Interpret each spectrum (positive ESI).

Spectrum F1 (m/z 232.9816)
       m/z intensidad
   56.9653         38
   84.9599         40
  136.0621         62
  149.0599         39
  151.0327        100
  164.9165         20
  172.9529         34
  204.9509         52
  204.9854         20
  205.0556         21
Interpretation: Neutral losses: C2H4 to 204.9509. Formula: undetermined. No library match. RT 14.6 min.

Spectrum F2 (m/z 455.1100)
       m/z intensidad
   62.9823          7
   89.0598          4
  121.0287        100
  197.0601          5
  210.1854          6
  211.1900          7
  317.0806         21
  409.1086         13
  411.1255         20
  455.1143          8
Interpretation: Best ion formula, uncertain: C27H19O7+. RT 14.5 min.
Peak assignments: 197.0601: C13H9O2+; 317.0806: C20H13O4+; 409.1086: C26H17O5+; 411.1255: C26H19O5+; 455.1143: precursor

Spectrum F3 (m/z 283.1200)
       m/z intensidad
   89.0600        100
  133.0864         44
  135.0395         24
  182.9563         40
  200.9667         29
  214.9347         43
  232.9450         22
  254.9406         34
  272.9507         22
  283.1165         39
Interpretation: Small ions: 89.0600 C4H9O2+. Formula: undetermined. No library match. RT 14.5 min.

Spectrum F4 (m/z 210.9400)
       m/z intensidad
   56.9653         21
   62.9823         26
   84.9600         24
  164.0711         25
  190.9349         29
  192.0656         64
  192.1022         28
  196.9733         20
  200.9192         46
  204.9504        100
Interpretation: Neutral losses: HF to 190.9349. Formula: undetermined. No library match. RT 14.6 min.

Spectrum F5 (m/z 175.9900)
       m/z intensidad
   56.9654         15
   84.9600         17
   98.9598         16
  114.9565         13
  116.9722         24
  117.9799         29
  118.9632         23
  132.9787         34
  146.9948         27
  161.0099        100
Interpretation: Formula: undetermined. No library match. RT 14.6 min.

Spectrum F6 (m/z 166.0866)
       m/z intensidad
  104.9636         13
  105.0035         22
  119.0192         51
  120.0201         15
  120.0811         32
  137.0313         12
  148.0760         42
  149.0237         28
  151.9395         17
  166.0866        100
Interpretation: C9H12NO2+; most likely C9H11NO2 as [M+H]+. No structure assigned. RT 14.5 min.

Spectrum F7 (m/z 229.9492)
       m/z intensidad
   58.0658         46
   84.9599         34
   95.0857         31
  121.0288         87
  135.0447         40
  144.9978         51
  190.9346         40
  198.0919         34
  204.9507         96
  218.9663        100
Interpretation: Formula: undetermined. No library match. RT 14.5 min.

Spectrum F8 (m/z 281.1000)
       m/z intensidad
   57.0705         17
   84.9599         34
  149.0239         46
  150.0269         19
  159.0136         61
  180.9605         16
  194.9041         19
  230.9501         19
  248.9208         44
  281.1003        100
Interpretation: Small ions: 57.0705 C4H9+. Formula: undetermined. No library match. RT 14.6 min.

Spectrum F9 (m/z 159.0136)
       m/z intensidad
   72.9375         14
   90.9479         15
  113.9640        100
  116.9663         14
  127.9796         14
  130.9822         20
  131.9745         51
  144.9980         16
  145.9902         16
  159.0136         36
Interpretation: Likely inorganic or metal-containing ion. RT 14.5 min.

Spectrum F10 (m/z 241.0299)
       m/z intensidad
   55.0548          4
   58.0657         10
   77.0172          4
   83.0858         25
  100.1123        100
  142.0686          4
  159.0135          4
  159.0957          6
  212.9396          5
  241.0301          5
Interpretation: Formula: undetermined. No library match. RT 14.6 min.

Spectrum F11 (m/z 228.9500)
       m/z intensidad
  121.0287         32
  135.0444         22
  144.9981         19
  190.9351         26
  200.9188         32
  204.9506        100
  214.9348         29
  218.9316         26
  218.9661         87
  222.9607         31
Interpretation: Neutral losses: C2H4 to 200.9188. Formula: undetermined. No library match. RT 14.6 min.

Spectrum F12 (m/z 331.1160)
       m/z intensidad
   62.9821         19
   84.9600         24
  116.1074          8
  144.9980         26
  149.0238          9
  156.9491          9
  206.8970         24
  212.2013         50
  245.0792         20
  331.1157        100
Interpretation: Formula: undetermined. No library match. RT 14.5 min.

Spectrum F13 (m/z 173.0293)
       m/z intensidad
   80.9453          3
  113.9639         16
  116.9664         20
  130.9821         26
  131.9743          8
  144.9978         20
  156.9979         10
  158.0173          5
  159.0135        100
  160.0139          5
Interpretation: Probably not a sample metabolite as such: magnesium adduct ion, MgC4H6N4ONa+. RT 14.5 min.

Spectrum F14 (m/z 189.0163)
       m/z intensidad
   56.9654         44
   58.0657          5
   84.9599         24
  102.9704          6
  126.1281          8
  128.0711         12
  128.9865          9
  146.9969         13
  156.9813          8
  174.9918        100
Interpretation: Formula: undetermined. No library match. RT 14.6 min.

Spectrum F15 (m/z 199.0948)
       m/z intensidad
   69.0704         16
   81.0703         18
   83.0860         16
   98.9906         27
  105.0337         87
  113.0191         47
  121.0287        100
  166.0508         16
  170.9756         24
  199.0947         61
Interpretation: Small ions: 83.0860 C6H11+, 69.0704 C5H9+. Formula: undetermined. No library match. RT 14.5 min.

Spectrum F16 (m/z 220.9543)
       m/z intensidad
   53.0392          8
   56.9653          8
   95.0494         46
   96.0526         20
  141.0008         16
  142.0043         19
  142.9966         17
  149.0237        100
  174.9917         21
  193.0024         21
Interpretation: Likely metal adduct ion. RT 14.6 min.

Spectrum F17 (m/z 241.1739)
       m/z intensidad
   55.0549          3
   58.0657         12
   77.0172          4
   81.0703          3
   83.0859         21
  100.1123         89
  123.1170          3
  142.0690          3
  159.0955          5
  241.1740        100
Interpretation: [M+H]+ of C13H24N2S; probably N,N'-Dicyclohexylthiourea, S=C(NC1CCCCC1)NC1CCCCC1 or a near isomer. Likely class: Thioureas. RT 14.6 min.
Peak assignments: 58.0657: C3H8N+; 83.0859: C6H11+; 100.1123: C6H14N+; 159.0955: C7H15N2S+; 241.1740: precursor
Chance of each structure for C13H24N2S [M+H]+: N,N'-Dicyclohexylthiourea, S=C(NC1CCCCC1)NC1CCCCC1, p=44%; none of these, p=56%

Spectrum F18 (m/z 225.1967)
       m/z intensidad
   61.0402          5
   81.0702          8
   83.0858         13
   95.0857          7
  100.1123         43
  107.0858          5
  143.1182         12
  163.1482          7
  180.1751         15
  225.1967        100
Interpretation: Tentatively Dicyclohexylurea, O=C(NC1CCCCC1)NC1CCCCC1 or a related isomer (C13H24N2O, [M+H]+). RT 14.6 min.
Peak assignments: 81.0702: C6H9+; 83.0858: C6H11+; 95.0857: C7H11+; 100.1123: C6H14N+; 107.0858: C8H11+; 143.1182: C7H15N2O+; 163.1482: C12H19+; 180.1751: C12H22N+; 225.1967: precursor
Chance of each structure for C13H24N2O [M+H]+: Dicyclohexylurea, O=C(NC1CCCCC1)NC1CCCCC1, p=36%; none of these, p=64%

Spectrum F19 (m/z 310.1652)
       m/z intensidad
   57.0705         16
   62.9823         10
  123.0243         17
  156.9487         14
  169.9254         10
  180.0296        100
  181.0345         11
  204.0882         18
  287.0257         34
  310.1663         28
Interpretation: Best ion formula, uncertain: C16H24NO5+. Likely class: Benzene and substituted derivatives. RT 14.5 min.
Peak assignments: 57.0705: C4H9+; 180.0296: C8H6NO4+; 204.0882: C8H14NO5+; 310.1663: precursor

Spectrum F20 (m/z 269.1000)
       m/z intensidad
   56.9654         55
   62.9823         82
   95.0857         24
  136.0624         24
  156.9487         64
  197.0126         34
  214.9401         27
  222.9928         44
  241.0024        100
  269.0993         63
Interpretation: Small ions: 95.0857 C7H11+. Formula: undetermined. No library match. RT 14.5 min.

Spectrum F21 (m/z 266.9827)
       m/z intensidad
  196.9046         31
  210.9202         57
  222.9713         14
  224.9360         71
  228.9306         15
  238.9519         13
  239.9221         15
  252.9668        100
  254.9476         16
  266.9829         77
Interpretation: Likely inorganic or metal-containing ion. RT 14.6 min.

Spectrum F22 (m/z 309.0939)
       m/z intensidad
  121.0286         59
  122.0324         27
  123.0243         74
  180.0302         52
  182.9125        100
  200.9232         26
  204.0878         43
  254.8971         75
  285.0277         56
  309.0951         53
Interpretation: Formula: undetermined. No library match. RT 14.6 min.

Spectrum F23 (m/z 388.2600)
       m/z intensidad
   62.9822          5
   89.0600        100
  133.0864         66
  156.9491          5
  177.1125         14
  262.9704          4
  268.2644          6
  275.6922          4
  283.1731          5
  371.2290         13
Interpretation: Small ions: 89.0600 C4H9O2+. Ranked ion formulas (unconfirmed): C20H39NO4P+ 0.12. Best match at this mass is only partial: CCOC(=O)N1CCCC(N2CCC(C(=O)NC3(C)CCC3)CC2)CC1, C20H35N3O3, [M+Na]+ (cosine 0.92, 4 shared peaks). RT 14.5 min.

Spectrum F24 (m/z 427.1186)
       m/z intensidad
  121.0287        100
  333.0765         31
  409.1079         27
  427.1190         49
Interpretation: Best ion formula, uncertain: C26H19O6+. RT 14.6 min.
Peak assignments: 333.0765: C20H13O5+; 409.1079: C26H17O5+; 427.1190: precursor

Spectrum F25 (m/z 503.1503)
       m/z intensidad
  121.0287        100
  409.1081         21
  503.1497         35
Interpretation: C32H23O6+; most likely C32H22O6 as [M+H]+. No structure assigned. Likely class: Benzene and substituted derivatives. RT 14.5 min.
Peak assignments: 409.1081: C26H17O5+; 503.1497: precursor

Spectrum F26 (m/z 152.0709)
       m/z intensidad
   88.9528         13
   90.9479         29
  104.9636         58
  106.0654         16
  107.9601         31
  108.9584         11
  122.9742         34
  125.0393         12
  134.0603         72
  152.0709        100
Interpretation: C8H10NO2+; most likely C8H9NO2 as [M+H]+. No structure assigned. RT 14.6 min.

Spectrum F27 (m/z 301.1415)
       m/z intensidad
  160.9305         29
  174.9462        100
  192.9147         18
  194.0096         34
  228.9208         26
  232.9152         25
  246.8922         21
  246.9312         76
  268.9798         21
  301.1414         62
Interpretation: Ion formula C16H22NaO4+; adduct and structure open. This ion alone may not settle the call. Some main peaks are unassigned, so the spectrum may be mixed. RT 14.6 min.

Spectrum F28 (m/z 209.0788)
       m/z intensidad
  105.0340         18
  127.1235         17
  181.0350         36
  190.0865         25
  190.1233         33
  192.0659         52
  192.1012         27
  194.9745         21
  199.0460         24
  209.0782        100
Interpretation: Formula: undetermined. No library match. RT 14.5 min.

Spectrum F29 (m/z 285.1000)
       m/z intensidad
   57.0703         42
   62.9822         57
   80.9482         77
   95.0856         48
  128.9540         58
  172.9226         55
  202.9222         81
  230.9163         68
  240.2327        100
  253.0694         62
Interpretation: Small ions: 95.0856 C7H11+, 57.0703 C4H9+. Formula: undetermined. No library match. RT 14.5 min.

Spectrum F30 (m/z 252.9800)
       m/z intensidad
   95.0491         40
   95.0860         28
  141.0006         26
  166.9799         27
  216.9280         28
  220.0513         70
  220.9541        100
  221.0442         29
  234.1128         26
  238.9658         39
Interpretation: Neutral losses: CH4O to 220.9541, C3H2O3 to 166.9799. Formula: undetermined. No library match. RT 14.5 min.

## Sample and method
MS platform: Q Exactive
Sample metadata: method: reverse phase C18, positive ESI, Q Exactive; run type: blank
Project: ABX 3D Mouse Plates 1-16
Repository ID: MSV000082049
